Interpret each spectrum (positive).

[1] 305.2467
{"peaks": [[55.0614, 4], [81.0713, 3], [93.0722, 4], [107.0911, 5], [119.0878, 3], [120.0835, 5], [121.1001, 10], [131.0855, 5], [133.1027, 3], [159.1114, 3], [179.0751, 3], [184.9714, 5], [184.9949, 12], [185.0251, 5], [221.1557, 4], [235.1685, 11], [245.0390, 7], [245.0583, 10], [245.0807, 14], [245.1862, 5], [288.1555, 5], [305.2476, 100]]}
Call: Tentative composition C20H33O2+. Eluted at 49 s.

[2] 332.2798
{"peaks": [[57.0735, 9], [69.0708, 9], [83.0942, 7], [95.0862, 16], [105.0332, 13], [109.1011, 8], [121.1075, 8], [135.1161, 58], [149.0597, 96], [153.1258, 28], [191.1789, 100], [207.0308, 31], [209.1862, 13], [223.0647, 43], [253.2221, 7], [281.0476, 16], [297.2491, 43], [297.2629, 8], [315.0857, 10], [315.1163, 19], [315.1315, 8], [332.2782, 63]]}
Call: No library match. Formula: undetermined. Small ions: 109.1011 C8H13+, 95.0862 C7H11+, 69.0708 C5H9+. Eluted at 50 s.

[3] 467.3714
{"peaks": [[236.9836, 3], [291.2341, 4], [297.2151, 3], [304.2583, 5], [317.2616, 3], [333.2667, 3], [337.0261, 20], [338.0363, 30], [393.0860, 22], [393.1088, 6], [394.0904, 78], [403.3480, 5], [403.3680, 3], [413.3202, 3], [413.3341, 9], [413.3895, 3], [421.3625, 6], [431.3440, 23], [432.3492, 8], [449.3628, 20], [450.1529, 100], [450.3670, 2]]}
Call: Tentative composition C28H51O5+. This spectrum alone may not be enough to confirm it. Some main peaks are unassigned, so the spectrum may be mixed. Eluted at 50 s.

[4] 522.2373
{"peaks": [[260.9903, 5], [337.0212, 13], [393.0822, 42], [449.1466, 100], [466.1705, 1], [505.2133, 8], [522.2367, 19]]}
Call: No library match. Candidate ion formulas, none certain: C23H40NO10S+ (score 0.18, explains 95%). Eluted at 50 s.

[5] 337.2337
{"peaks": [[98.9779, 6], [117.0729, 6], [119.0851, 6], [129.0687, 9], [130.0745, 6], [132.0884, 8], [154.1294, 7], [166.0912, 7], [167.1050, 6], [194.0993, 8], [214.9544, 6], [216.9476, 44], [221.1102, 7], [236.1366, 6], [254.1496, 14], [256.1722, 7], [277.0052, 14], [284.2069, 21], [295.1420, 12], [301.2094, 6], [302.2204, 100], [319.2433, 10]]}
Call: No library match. Formula: undetermined. Small ions: 119.0851 C9H11+. Eluted at 53 s.

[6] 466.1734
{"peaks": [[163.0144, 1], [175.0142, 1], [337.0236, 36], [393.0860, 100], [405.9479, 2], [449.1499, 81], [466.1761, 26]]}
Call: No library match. Candidate ion formulas, none certain: C28H24N3O4+ (score 0.26, explains 95%); C26H25N3NaO4+ (score 0.08, explains 95%). Losses from the precursor: NH3 to 449.1499. Eluted at 54 s.

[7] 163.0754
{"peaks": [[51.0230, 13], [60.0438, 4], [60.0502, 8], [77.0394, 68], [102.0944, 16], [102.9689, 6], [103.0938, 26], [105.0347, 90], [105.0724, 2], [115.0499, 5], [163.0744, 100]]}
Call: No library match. Formula: undetermined. Small ions: 77.0394 C6H5+, 51.0230 C4H3+. Eluted at 54 s.

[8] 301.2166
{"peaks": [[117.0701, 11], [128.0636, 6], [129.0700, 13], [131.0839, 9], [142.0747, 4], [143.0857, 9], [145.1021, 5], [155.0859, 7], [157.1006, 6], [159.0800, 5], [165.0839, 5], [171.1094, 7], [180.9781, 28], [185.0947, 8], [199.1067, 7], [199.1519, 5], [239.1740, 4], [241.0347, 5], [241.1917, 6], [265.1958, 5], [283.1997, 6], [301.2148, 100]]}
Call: Tentative composition C20H29O2+. Eluted at 54 s.

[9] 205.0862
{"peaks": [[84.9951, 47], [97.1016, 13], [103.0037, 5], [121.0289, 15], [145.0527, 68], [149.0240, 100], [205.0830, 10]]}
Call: Tentative composition C12H13O3+. This spectrum alone may not be enough to confirm it. Eluted at 62 s.

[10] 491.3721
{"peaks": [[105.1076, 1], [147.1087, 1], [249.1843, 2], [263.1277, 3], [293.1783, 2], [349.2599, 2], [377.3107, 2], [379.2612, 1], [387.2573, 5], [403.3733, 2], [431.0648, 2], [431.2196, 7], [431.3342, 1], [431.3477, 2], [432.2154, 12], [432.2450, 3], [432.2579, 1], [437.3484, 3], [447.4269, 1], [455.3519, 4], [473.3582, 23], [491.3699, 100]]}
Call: Ion C30H51O5+, likely [M+H]+ of C30H50O5; structure open. Eluted at 63 s.

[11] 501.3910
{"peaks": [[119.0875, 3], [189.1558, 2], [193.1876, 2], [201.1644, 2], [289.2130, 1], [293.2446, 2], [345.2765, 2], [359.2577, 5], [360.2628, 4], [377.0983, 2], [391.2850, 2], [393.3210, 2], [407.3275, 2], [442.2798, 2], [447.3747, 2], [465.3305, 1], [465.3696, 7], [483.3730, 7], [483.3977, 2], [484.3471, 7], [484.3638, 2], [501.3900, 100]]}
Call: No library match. Formula: undetermined. Losses from the precursor: NH3 to 484.3638, 2 H2O to 465.3696. Eluted at 63 s.

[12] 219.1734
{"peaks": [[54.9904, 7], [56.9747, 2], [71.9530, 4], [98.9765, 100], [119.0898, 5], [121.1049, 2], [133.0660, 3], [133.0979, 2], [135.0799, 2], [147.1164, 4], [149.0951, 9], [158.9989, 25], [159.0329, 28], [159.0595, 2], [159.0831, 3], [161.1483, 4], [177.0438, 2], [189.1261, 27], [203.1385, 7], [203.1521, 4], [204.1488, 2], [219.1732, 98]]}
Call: Tentative composition C15H23O+. This spectrum alone may not be enough to confirm it. Some main peaks are unassigned, so the spectrum may be mixed. Eluted at 67 s.

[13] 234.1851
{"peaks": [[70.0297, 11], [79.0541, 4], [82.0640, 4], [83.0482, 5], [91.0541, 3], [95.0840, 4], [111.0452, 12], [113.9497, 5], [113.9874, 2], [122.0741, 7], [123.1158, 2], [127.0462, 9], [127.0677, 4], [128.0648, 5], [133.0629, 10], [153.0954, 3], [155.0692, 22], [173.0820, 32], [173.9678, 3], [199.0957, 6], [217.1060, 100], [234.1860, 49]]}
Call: Tentative composition C15H24NO+. Some main peaks are unassigned, so the spectrum may be mixed. Eluted at 72 s.

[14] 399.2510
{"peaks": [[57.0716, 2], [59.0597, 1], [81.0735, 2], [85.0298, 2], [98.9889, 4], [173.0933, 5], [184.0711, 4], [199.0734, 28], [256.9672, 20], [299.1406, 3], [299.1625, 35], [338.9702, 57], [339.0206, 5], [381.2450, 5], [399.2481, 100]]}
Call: Tentative composition C18H40O7P+. Eluted at 73 s.

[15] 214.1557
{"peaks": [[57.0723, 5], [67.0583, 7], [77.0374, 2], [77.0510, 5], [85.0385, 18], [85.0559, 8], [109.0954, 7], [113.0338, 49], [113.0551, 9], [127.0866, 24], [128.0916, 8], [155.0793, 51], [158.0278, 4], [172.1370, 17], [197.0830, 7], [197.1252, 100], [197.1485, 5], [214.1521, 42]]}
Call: Tentative composition C10H20N3O2+. This spectrum alone may not be enough to confirm it. Some main peaks are unassigned, so the spectrum may be mixed. Eluted at 75 s.

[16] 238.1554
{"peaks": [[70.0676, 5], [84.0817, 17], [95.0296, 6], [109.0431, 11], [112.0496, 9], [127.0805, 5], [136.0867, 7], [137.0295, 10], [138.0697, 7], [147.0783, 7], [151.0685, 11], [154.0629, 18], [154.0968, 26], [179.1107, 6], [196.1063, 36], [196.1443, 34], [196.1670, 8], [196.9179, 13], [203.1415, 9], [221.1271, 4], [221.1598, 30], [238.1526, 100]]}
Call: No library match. Formula: undetermined. Losses from the precursor: C2H2O to 196.1443. Small ions: 154.0968 C7H12N3O+, 112.0496 C4H6N3O+, 84.0817 C5H10N+. Possible markers: 84.0817 (lysine or pipecolate immonium). Eluted at 75 s.

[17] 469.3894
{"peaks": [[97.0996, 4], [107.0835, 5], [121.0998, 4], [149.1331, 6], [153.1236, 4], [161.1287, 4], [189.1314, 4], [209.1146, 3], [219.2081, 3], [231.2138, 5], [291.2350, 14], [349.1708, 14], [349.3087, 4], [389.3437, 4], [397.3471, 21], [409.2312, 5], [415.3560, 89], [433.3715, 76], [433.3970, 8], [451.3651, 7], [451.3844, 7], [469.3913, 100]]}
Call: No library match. Formula: undetermined. Losses from the precursor: 2 H2O to 433.3715. Small ions: 149.1331 C11H17+. Eluted at 77 s.

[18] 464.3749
{"peaks": [[93.0691, 3], [119.0858, 4], [121.1008, 4, "C9H13+"], [135.0801, 4, "C9H11O+"], [149.0952, 6, "C10H13O+"], [163.1484, 15, "C12H19+"], [167.1077, 6, "C10H15O2+"], [187.1468, 11, "C14H19+"], [205.1600, 18, "C14H21O+"], [223.1691, 73, "C14H23O2+"], [277.2101, 3], [317.2313, 4], [343.0183, 6], [387.3197, 6], [393.3149, 6, "C28H41O+ (H9NO3 lost)"], [401.3398, 19, "C27H45O2+ (CH5NO2 lost)"], [411.3268, 34, "C28H43O2+ (2 H2O + NH3 lost)"], [429.3351, 34, "C28H45O3+ (H2O + NH3 lost)"], [431.0825, 8], [447.1114, 10], [447.3472, 100, "C28H47O4+ (NH3 lost)"], [464.3762, 78, "C28H50NO4+ (precursor)"]]}
Call: Ion C28H50NO4+, likely [M+NH4]+ of C28H46O4; structure open. Estimated probability 0.77. Eluted at 91 s.

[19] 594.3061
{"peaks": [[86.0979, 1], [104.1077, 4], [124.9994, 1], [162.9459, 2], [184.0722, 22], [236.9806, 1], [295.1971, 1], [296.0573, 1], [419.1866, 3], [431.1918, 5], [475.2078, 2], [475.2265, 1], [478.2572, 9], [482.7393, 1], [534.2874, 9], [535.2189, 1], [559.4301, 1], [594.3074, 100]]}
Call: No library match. Candidate ion formulas, none certain: C29H49NNaO8S+ (score 0.12, explains 86%). Losses from the precursor: C2H4O2 to 534.2874. Small ions: 104.1077 C5H14NO+. Possible markers: 104.1077 (choline). Eluted at 94 s.

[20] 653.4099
{"peaks": [[184.0741, 20, "C5H15NO4P+"], [474.7516, 1], [496.3409, 18, "C24H51NO7P+"], [496.3764, 2, "C25H55NO6P+"], [496.7700, 3], [497.3465, 1], [526.2896, 10], [526.3116, 6, "C24H49NO9P+"], [579.2369, 2], [593.2318, 3], [593.3177, 3], [609.3763, 2, "C30H58O10P+ (CH4N2 lost)"], [617.3970, 4], [618.3494, 5], [618.3832, 26], [635.3040, 3], [635.3810, 2], [635.3926, 2], [635.4069, 5, "C31H60N2O9P+ (H2O lost)"], [636.2393, 4], [636.3929, 6], [653.4089, 100, "C31H62N2O10P+ (precursor)"]]}
Call: Tentative composition C31H62N2O10P+. Estimated probability 0.56. Eluted at 94 s.

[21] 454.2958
{"peaks": [[62.0630, 1], [155.0093, 1], [216.0622, 1], [282.2794, 5, "C18H36NO+"], [293.1786, 1], [313.2741, 70, "C19H37O3+"], [391.3517, 1], [393.2405, 6, "C19H38O6P+ (C2H7NO lost)"], [394.2562, 1], [419.3486, 1], [436.2817, 24, "C21H43NO6P+ (H2O lost)"], [454.2929, 100, "C21H45NO7P+ (precursor)"]]}
Call: Tentatively the lipid LPE 16:0 (C21H44NO7P, [M+H]+). Estimated probability 0.61. Eluted at 100 s.

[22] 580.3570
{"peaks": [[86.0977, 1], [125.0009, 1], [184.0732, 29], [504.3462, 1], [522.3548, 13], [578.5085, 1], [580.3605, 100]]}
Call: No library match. Candidate ion formulas, none certain: C26H56NNaO9P+ (score 0.18, explains 88%). Eluted at 103 s.

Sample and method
Organism or sample type: Homo sapiens
This injection: material: plasma
Dataset: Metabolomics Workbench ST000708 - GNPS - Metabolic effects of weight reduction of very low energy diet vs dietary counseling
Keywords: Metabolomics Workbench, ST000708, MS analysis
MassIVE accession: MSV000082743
